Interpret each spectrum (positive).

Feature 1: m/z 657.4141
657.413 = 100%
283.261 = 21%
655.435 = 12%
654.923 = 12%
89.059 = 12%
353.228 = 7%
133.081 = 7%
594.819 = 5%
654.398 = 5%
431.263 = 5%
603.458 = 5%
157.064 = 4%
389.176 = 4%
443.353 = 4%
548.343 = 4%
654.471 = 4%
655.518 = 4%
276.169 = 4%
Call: By mass alone: 89.059 C4H9O2+. Possible markers: 89.059 (polyethylene glycol unit). Eluted at 426 s.

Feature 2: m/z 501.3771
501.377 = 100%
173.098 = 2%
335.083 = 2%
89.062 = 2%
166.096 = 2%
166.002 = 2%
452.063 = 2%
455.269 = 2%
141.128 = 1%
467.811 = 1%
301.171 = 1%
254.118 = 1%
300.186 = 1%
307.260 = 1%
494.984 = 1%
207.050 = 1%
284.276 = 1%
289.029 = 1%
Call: Ion formula probably C26H54NaO7+. Another ion of the same compound would help confirm this. Eluted at 427 s.

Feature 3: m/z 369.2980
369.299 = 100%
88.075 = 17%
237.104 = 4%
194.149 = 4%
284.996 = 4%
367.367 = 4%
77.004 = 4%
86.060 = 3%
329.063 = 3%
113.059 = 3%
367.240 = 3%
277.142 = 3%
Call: By mass alone: 113.059 C6H9O2+, 88.075 C4H10NO+, 86.060 C4H8NO+. Eluted at 430 s.

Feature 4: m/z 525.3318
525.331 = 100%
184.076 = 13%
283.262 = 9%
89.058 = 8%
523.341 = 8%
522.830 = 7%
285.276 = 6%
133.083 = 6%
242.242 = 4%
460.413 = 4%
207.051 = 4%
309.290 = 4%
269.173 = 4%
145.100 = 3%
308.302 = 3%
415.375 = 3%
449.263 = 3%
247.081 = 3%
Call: By mass alone: 145.100 C11H13+. Eluted at 432 s.

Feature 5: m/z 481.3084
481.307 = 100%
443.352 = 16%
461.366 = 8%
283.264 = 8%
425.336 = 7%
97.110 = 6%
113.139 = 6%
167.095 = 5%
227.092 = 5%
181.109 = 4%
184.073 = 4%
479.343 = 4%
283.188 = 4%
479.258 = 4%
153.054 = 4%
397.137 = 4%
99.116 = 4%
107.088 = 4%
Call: By mass alone: 153.054 C8H9O3+, 99.116 C7H15+. Eluted at 434 s.

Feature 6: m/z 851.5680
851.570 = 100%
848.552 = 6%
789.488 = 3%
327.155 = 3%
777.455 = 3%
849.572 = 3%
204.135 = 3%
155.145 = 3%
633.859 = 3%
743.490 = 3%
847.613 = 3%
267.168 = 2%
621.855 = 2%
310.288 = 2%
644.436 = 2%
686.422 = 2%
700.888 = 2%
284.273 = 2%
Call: Ion formula probably C42H84NaO15+. Another ion of the same compound would help confirm this. Eluted at 435 s.

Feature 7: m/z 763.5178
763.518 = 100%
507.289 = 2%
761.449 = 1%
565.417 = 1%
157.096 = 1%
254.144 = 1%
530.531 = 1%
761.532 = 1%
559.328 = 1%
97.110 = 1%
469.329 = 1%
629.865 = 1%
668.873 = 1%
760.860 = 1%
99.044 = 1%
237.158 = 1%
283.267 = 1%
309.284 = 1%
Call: Ion formula probably C38H76NaO13+. Another ion of the same compound would help confirm this. Eluted at 437 s.

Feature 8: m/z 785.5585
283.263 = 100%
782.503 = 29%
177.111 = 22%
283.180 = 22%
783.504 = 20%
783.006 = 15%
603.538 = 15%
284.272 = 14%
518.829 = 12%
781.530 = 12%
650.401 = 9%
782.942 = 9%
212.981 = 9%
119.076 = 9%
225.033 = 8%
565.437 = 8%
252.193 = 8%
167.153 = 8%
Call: Ion formula probably C40H81O14+. A better scan would help confirm this. Eluted at 437 s.

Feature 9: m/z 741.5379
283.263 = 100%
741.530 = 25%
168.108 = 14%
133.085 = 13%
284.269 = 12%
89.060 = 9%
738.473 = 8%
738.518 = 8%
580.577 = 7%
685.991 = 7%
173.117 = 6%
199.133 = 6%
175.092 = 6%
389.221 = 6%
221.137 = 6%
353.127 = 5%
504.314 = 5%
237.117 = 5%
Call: Tentatively CCCCCCCCCCCCCCCC(=O)OCCOCCOCCOCCOCCOCCOCCOCCOCCOCCOCCO or a related isomer (C38H76O13, [M+H]+). A better scan would help confirm this. Eluted at 438 s.
Ranked candidates for C38H76O13 [M+H]+: 0.69 CCCCCCCCCCCCCCCC(=O)OCCOCCOCCOCCOCCOCCOCCOCCOCCOCCOCCO; 0.31 not listed
Assigned peaks: 741.530: C38H77O13+ (precursor); 283.263: C18H35O2+; 221.137: C10H21O5+; 199.133: C11H19O3+; 173.117: C9H17O3+; 133.085: C6H13O3+; 89.060: C4H9O2+

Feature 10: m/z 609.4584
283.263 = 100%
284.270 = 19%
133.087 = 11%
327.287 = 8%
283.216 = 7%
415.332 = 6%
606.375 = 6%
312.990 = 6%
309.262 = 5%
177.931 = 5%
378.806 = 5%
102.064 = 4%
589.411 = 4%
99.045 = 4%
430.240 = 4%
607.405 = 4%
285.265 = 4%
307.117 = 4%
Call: Ion formula probably C32H65O10+. Eluted at 442 s.
Assigned peaks: 327.287: C20H39O3+; 283.263: C18H35O2+

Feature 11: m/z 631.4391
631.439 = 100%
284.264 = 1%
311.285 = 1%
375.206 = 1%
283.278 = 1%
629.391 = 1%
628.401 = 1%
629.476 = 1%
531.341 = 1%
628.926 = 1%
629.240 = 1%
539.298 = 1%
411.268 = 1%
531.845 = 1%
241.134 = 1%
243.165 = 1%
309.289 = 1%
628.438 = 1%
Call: Ion formula probably C32H64NaO10+. A better scan would help confirm this. Eluted at 442 s.

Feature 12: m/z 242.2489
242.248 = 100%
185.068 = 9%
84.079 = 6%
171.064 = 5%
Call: Ion formula probably C15H32NO+. A better scan would help confirm this. Eluted at 442 s.

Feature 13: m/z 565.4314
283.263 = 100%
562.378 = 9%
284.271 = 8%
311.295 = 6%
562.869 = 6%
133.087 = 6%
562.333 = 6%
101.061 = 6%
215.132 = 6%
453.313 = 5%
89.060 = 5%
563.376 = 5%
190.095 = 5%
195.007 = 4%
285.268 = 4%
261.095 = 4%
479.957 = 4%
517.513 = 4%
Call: Tentatively CCCCCCCCCCCCCCCC(=O)OCCOCCOCCOCCOCCOCCOCCO or a related isomer (C30H60O9, [M+H]+). Eluted at 444 s.
Ranked candidates for C30H60O9 [M+H]+: 0.51 CCCCCCCCCCCCCCCC(=O)OCCOCCOCCOCCOCCOCCOCCO; 0.03 CCCCCCCCC(CCCCCC)C(=O)OCCOCCOCCOCCOCCOCCOCCO (in silico); 0.46 not listed
Assigned peaks: 311.295: C20H39O2+; 283.263: C18H35O2+; 89.060: C4H9O2+

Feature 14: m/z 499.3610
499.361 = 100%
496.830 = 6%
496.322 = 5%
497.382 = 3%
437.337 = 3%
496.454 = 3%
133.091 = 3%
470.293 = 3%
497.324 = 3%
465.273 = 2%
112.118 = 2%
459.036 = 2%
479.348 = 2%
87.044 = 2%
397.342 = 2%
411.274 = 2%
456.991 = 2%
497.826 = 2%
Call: The ion is C26H52NaO7+. Another ion of the same compound would help confirm this. Eluted at 444 s.

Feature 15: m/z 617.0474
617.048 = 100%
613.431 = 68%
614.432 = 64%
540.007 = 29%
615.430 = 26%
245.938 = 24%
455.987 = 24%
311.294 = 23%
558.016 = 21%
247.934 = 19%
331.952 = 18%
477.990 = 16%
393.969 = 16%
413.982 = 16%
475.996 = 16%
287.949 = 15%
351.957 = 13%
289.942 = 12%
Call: Reads as inorganic or metal-containing ion. A better scan would help confirm this. Eluted at 449 s.

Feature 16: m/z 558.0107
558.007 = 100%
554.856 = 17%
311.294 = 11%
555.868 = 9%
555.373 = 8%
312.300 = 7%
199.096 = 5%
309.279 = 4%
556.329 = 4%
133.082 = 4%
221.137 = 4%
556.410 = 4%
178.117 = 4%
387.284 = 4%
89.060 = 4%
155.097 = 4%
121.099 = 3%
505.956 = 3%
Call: By mass alone: 89.060 C4H9O2+. Possible markers: 89.060 (polyethylene glycol unit). Eluted at 451 s.

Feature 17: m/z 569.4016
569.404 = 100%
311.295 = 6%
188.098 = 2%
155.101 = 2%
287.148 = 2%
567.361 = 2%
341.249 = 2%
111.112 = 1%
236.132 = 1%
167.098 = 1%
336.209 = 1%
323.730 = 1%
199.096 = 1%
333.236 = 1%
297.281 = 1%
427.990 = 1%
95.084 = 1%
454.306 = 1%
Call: Ion formula probably C30H58NaO8+. A better scan would help confirm this. Eluted at 453 s.

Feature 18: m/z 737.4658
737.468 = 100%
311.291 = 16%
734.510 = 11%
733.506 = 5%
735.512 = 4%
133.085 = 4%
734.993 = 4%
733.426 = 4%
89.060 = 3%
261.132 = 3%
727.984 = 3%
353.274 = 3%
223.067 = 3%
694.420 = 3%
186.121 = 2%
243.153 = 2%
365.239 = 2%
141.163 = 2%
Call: By mass alone: 141.163 C10H21+, 89.060 C4H9O2+. Possible markers: 89.060 (polyethylene glycol unit). Eluted at 456 s.

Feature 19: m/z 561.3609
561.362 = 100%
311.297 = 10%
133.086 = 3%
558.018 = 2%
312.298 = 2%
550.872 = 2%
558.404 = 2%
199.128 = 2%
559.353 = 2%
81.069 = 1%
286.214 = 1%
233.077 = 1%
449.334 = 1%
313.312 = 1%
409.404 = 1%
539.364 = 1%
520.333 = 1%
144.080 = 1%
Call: By mass alone: 133.086 C6H13O3+, 81.069 C6H9+. Possible markers: 133.086 (polyethylene glycol unit). Eluted at 463 s.

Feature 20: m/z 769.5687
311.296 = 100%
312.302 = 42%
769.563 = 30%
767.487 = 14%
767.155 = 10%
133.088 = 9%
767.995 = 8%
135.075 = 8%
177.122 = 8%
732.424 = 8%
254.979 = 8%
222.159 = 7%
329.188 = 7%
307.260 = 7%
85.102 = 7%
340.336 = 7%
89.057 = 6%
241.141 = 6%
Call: The ion is C40H81O13+. A better scan would help confirm this. Eluted at 472 s.

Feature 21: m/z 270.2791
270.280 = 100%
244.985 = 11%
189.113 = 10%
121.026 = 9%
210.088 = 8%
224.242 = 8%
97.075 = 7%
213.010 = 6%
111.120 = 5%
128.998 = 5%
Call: The ion is C17H36NO+. A better scan would help confirm this. Eluted at 472 s.

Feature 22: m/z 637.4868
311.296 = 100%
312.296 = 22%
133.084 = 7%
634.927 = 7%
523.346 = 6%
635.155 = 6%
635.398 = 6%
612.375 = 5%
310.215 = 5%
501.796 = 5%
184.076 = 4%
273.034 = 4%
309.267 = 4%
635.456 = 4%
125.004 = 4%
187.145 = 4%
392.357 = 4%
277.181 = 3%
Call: Ion formula probably C34H69O10+. Eluted at 476 s.

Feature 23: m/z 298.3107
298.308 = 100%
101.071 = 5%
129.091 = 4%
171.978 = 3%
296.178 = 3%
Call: The ion is C19H40NO+. Eluted at 483 s.

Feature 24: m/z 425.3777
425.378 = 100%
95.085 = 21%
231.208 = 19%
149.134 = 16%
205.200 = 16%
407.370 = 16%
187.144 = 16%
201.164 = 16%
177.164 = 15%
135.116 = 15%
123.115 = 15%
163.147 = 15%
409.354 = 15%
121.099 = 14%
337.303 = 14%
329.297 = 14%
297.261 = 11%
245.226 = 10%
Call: The ion is C30H49O+. Eluted at 485 s.

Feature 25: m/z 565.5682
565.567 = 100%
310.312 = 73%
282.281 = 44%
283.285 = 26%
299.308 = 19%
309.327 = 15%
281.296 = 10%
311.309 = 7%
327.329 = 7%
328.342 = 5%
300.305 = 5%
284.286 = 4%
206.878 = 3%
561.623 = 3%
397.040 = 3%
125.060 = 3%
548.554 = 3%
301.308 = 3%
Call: The ion is C36H73N2O2+. A better scan would help confirm this. Eluted at 524 s.
